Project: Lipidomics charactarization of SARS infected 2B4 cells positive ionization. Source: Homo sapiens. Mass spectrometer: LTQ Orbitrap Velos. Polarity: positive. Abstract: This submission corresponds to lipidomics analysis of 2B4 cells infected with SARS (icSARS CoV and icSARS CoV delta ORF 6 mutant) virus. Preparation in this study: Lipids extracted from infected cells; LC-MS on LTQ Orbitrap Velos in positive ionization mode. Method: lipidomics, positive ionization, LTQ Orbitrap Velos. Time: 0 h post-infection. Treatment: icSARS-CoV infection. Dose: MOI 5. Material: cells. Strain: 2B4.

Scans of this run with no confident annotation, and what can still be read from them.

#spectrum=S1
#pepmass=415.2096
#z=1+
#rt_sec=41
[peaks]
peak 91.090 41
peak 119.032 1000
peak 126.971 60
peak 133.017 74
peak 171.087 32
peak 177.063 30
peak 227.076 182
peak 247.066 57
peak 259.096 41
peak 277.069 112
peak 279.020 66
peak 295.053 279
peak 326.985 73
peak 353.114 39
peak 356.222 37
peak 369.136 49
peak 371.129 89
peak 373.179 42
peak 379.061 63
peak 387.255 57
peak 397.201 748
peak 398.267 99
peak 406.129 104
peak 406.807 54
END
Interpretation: Tentative composition C24H31O6+. Some main peaks are unassigned, so the spectrum may be mixed.

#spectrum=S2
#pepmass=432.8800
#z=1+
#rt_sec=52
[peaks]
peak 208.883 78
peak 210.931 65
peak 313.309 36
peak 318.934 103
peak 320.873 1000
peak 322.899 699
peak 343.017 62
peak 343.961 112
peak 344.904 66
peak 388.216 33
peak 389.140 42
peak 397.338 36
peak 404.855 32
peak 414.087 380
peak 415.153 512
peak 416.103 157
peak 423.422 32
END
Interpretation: Reads as inorganic or metal-containing ion. A better scan would help confirm this.

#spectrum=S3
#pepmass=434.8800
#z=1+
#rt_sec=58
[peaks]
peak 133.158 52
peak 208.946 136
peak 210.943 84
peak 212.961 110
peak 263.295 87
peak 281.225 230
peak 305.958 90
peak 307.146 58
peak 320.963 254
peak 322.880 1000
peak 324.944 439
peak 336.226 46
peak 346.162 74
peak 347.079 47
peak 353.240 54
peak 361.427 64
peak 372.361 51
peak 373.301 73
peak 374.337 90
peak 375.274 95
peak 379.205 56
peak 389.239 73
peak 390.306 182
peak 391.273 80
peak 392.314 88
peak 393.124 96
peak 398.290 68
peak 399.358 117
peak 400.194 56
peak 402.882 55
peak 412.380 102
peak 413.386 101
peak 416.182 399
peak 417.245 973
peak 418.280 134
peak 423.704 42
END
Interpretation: Reads as inorganic or metal-containing ion. A better scan would help confirm this.

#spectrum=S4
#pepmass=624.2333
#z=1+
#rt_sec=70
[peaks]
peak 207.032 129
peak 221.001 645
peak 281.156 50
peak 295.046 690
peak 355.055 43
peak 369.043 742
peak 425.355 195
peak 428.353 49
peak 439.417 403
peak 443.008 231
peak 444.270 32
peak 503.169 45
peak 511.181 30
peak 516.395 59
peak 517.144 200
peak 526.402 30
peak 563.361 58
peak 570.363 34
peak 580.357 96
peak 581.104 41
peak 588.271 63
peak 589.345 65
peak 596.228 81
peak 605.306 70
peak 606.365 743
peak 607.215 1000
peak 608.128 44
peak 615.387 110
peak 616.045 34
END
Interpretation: Reads as siloxane background ion. A better scan would help confirm this.

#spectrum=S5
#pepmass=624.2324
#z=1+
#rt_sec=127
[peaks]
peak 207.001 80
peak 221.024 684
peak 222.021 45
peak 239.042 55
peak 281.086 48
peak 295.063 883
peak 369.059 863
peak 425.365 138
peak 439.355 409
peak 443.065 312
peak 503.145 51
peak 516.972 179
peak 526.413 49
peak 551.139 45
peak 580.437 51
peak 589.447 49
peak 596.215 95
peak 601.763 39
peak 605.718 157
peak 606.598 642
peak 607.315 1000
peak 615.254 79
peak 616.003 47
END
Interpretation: Reads as siloxane background ion. A better scan would help confirm this.

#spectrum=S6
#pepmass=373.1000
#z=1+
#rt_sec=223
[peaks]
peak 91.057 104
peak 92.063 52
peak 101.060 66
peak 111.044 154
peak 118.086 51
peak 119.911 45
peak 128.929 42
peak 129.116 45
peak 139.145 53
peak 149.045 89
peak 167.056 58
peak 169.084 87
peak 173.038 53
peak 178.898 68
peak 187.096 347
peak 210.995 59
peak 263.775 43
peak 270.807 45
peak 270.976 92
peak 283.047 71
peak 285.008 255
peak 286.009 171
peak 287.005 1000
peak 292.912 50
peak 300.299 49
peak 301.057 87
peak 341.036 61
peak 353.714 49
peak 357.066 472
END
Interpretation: By mass alone: 118.086 C5H12NO2+, 111.044 C6H7O2+.

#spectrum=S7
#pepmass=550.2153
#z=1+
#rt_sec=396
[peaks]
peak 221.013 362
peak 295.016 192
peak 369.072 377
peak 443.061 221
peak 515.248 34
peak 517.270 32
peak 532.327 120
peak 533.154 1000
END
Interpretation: Reads as siloxane background ion. A better scan would help confirm this.

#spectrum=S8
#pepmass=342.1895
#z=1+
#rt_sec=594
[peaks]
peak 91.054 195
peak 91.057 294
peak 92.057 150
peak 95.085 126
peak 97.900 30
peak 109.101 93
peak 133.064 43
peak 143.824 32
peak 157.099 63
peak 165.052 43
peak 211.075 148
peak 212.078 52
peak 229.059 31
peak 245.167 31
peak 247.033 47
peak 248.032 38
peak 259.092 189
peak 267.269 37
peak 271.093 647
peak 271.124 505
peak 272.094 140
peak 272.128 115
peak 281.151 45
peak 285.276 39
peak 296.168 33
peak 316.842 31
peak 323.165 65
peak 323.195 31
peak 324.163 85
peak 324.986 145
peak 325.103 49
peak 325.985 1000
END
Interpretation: By mass alone: 109.101 C8H13+, 95.085 C7H11+, 91.054 C7H7+. Possible markers: 91.054 (benzyl or tropylium).

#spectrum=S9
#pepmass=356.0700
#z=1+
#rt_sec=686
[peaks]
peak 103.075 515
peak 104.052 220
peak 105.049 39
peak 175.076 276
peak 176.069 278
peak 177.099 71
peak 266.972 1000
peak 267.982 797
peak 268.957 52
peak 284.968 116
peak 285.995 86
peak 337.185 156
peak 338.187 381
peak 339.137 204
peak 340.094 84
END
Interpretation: Tentative composition C16H19ClNO4S+.

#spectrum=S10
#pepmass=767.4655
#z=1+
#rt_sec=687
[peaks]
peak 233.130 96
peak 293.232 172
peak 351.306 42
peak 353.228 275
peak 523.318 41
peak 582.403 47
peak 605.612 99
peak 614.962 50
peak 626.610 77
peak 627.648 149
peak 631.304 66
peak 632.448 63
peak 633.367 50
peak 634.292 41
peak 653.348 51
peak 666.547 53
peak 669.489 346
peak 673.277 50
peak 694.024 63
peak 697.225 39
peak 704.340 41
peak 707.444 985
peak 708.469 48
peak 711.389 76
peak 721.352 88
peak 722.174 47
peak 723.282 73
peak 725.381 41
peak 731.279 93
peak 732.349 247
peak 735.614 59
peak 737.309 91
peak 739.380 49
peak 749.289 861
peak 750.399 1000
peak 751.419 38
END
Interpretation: Mass differences fit C2H4O2 to 707.444, H3PO4 to 669.489.

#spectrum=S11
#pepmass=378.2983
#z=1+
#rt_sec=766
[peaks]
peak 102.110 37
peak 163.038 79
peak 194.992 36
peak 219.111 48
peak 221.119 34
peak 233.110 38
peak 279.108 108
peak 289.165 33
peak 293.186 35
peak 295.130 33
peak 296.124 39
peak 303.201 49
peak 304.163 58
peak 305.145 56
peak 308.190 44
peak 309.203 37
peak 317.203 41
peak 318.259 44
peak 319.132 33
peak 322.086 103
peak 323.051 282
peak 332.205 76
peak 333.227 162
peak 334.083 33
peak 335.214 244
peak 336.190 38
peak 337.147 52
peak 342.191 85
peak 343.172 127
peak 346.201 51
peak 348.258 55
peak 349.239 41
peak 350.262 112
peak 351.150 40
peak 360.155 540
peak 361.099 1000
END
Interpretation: Tentative composition C23H40NO3+. Some main peaks are unassigned, so the spectrum may be mixed.

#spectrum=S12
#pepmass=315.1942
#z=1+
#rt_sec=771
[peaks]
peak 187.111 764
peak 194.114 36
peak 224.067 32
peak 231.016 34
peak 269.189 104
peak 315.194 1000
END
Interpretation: Tentatively CC(C)c1ccc2c(c1)C(=O)CC1C(C)(C(=O)O)CCCC21C (C20H26O3, [M+H]+).
Chance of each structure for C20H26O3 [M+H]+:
  CC(C)c1ccc2c(c1)C(=O)CC1C(C)(C(=O)O)CCCC21C: 58%
  CCc1c(C)ccc2c1C(=O)CC1C(C)(C(=O)O)CCCC21C: 4%
  other: 38%

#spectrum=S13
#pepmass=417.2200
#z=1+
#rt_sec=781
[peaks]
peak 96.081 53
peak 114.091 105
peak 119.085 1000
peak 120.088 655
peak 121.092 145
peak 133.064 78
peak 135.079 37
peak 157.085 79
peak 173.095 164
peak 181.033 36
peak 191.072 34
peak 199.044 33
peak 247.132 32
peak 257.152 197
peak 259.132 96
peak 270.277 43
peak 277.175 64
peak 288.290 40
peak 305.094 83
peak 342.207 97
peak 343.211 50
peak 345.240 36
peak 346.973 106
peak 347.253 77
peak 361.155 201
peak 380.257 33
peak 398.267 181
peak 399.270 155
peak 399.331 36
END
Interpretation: By mass alone: 157.085 C8H13O3+, 119.085 C9H11+, 114.091 C6H12NO+, 96.081 C6H10N+.

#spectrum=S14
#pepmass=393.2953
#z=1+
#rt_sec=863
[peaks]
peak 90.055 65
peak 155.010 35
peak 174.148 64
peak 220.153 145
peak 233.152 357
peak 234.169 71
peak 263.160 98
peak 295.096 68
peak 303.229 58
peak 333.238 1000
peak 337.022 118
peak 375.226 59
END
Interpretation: By mass alone: 90.055 C3H8NO2+.

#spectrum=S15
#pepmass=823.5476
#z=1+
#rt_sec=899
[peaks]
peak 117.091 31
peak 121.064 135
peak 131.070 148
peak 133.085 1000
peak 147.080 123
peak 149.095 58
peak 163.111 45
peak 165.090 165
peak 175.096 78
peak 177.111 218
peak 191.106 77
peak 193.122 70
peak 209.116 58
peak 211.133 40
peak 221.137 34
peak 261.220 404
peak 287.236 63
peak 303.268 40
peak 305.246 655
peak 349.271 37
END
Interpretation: By mass alone: 133.085 C6H13O3+, 121.064 C8H9O+. Possible markers: 133.085 (polyethylene glycol unit).

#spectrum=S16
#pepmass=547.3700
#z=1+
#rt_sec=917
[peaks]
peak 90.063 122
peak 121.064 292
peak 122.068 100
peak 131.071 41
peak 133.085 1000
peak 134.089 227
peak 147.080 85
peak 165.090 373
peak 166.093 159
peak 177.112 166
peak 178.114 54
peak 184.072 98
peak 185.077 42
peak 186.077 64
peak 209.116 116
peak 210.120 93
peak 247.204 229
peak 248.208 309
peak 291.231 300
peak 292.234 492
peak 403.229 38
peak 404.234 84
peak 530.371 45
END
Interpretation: Formula candidates: C31H51N2O6+ (score 0.09, explains 81%). By mass alone: 133.085 C6H13O3+, 121.064 C8H9O+. Possible markers: 133.085 (polyethylene glycol unit).
